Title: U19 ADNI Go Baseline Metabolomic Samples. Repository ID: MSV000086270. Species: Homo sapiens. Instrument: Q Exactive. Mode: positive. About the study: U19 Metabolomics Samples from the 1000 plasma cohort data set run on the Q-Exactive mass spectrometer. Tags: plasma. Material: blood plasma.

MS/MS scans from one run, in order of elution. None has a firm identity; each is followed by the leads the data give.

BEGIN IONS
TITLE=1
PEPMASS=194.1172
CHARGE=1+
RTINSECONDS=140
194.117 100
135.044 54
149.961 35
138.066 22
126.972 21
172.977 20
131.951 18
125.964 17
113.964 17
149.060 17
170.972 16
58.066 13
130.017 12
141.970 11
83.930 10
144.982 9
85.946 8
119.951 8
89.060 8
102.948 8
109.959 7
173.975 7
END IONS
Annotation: The ion is C11H16NO2+. A better scan would help confirm this. Some main peaks are unassigned, so the spectrum may be mixed.

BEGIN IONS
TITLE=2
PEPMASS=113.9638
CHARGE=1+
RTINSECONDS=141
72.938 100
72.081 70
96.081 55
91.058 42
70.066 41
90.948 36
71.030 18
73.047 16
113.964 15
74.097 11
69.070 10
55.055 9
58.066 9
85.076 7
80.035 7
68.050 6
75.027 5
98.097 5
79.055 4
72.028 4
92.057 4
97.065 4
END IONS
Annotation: Likely iron adduct ion: FeC2H4NO+. A better scan would help confirm this. Confidence 0.95.

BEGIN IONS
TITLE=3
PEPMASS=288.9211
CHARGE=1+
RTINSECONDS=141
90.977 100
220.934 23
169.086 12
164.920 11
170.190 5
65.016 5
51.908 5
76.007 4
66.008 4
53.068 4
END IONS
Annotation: Likely inorganic or metal-containing ion. A better scan would help confirm this. Confidence 0.78.

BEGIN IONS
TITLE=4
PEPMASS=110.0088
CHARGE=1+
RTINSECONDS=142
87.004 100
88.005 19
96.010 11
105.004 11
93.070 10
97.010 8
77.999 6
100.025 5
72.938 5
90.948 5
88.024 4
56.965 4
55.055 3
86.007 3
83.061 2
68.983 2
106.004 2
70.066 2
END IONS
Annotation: Likely magnesium adduct ion: MgC3H4NO2+. Confidence 0.94.

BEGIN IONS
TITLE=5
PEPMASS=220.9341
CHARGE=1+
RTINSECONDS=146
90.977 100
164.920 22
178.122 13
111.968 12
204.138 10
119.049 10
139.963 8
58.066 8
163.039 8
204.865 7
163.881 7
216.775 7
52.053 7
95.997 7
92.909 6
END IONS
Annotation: Likely inorganic or metal-containing ion. Confidence 0.80.

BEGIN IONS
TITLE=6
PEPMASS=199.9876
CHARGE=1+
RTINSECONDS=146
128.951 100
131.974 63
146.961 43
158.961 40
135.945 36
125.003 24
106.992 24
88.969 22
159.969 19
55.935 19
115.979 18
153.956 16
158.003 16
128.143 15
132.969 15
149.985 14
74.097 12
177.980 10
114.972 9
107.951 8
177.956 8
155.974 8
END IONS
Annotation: Likely inorganic or metal-containing ion. Confidence 0.80.

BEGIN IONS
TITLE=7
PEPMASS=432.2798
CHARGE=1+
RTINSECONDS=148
89.060 100 C4H9O2+ from *CCOCCO
133.086 62 C6H13O3+ from *CCOCCOCCO
177.112 14 C8H17O4+ from *CCOCCOCCOCCO
415.253 10 C18H39O10+
87.044 5 C4H7O2+
134.089 5
90.063 5
131.070 2
221.138 2
END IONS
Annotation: Likely Nonaethylene glycol, OCCOCCOCCOCCOCCOCCOCCOCCOCCO (C18H38O10, [M+NH4]+). Class: Organooxygen compounds. Confidence 0.88.
Structure candidates for C18H38O10 [M+NH4]+, most likely first: Nonaethylene glycol, OCCOCCOCCOCCOCCOCCOCCOCCOCCO (88%); other (12%)

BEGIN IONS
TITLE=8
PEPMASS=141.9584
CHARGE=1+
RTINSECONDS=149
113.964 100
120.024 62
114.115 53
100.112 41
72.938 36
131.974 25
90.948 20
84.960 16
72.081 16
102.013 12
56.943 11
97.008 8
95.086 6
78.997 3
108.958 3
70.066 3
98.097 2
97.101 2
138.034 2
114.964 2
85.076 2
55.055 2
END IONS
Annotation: Likely inorganic or metal-containing ion. Confidence 0.80.

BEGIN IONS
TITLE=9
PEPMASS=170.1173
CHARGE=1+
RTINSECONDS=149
100.112 100 C6H14N+
97.101 27 C7H13+
125.096 26 C8H13O+
107.086 26 C8H11+
142.146 26
83.086 20 C6H11+
148.977 18
109.101 18 C8H13+
130.966 17
124.112 17 C8H14N+
89.071 16
170.117 15 C9H16NO2+ precursor
79.055 13 C6H7+
67.055 12 C5H7+
55.055 12 C4H7+
135.080 12 C9H11O+
93.070 10 C7H9+
88.953 8
130.008 7
142.122 7 C8H16NO+
107.951 7
72.045 7 C3H6NO+
END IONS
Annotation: Ion C9H16NO2+, likely [M+H]+ of C9H15NO2; structure open. Confidence 0.81.

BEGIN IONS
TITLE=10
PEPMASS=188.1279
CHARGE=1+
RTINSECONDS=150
170.117 100 C9H16NO2+
125.096 45 C8H13O+
107.086 41 C8H11+
135.080 32 C9H11O+
97.101 32 C7H13+
153.091 20 C9H13O2+
152.107 18 C9H14NO+
83.086 18 C6H11+
142.122 17 C8H16NO+
124.112 16 C8H14N+
71.050 15 C4H7O+
171.120 11
93.070 8 C7H9+
67.055 8 C5H7+
55.055 8 C4H7+
109.101 7 C8H13+
81.070 7 C6H9+
79.055 7 C6H7+
69.034 5 C4H5O+
171.101 5 C9H15O3+
62.982 5
111.081 5 C7H11O+
END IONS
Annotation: [M+H]+ of C9H17NO3; best candidate, uncertain: 9-amino-9-oxononanoic acid, NC(=O)CCCCCCCC(=O)O. Confidence 0.51.
Structure candidates for C9H17NO3 [M+H]+, most likely first: 9-amino-9-oxononanoic acid, NC(=O)CCCCCCCC(=O)O (51%); 8-amino-7-oxononanoic acid, CC(N)C(=O)CCCCCC(=O)O (7%); 8-amino-2-methyl-8-oxooctanoic acid, CC(CCCCCC(N)=O)C(=O)O (5%); other (37%)

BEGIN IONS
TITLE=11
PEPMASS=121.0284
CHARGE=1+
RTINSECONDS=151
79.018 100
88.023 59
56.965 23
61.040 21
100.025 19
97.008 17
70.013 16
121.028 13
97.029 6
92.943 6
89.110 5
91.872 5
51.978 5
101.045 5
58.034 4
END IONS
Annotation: Best ion formula, uncertain: C7H5O2+.

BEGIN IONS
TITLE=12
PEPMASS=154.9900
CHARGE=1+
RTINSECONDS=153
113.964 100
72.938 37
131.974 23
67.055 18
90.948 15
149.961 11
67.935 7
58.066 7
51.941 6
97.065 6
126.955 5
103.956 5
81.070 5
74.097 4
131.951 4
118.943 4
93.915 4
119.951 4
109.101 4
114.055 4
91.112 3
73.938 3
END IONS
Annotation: Likely iron adduct ion: FeC4H7N2O+. Confidence 0.94.

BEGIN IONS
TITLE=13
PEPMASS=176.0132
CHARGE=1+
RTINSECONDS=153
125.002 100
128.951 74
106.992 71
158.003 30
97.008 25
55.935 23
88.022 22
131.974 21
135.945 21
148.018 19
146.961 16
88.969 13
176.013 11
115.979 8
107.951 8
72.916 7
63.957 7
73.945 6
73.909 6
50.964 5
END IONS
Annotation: Likely inorganic or metal-containing ion. A better scan would help confirm this. Confidence 0.78.

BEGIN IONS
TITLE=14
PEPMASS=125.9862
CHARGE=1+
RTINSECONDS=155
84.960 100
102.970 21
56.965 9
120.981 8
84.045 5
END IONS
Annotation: Likely calcium adduct ion: CaC3H4NO2+. Confidence 0.65.

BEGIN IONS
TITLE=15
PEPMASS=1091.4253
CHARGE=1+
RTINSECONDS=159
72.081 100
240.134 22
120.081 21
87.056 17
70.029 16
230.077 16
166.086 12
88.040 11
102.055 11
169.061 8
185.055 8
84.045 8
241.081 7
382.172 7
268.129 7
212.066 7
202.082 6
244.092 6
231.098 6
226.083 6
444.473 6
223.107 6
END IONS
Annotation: Fragments with one fitting formula: 169.061 C7H9N2O3+, 166.086 C9H12NO2+, 120.081 C8H10N+, 102.055 C4H8NO2+, 84.045 C4H6NO+. Formula: undetermined. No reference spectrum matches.

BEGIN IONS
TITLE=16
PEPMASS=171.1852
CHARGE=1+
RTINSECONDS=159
100.112 100 C6H14N+
148.977 21
142.146 17
155.070 15
111.044 14
109.101 11
130.966 11
89.071 11
128.143 8 C8H18N+
72.045 7
101.060 7
101.116 7
129.054 7
72.081 6 C4H10N+
113.107 6 C6H13N2+
67.055 6 C5H7+
171.185 6 C10H23N2+ precursor
55.055 5 C4H7+
83.050 5
88.953 4
107.951 4
97.008 4
END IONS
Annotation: Ion C10H23N2+, likely [M+H]+ of C10H22N2; structure open. Confidence 0.73.

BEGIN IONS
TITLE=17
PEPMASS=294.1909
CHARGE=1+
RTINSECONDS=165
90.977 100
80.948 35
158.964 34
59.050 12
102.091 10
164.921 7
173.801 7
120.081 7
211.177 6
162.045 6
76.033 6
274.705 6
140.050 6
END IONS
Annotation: Likely inorganic or metal-containing ion. Confidence 0.80.

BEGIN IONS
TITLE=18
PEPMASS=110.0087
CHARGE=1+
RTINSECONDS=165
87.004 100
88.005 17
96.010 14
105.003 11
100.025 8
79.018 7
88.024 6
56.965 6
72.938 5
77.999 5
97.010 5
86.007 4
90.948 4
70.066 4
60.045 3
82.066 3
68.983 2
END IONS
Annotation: Likely magnesium adduct ion: MgC3H4NO2+. Confidence 0.94.

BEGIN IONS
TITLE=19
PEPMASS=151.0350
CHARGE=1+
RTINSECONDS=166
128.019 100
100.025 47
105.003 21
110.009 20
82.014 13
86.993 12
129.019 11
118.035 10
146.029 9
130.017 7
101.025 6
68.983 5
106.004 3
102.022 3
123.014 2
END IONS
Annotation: Likely magnesium adduct ion: MgC5H7N2O2+. Confidence 0.79.

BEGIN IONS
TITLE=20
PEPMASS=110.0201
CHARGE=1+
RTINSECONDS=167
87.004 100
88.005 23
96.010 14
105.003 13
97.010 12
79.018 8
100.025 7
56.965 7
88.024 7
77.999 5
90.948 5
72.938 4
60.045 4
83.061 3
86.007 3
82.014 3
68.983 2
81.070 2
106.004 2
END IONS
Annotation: Likely magnesium adduct ion: MgC2H4N3O+. Confidence 0.91.

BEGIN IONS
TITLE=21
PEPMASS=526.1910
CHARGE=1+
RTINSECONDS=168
141.018 100 C6H5O4+
85.029 82 C4H5O2+
145.049 75 C6H9O4+
127.039 43 C6H7O3+
97.029 33 C5H5O2+
159.028 19 C6H7O5+
163.060 16 C6H11O5+
171.080 12 C12H11O+
416.894 7
128.954 7
95.013 7 C5H3O2+
128.946 7
69.034 6 C4H5O+
376.726 6
509.312 6
142.021 6
324.796 6
146.053 6
97.053 6
317.689 6
241.191 5
73.029 5 C3H5O2+
END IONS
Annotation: Best ion formula, uncertain: C24H32NO12+. Confidence 0.80.

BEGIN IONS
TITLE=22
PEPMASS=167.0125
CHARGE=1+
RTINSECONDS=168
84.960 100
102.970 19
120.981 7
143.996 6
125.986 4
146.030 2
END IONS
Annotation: Likely inorganic or metal-containing ion. Confidence 0.80.
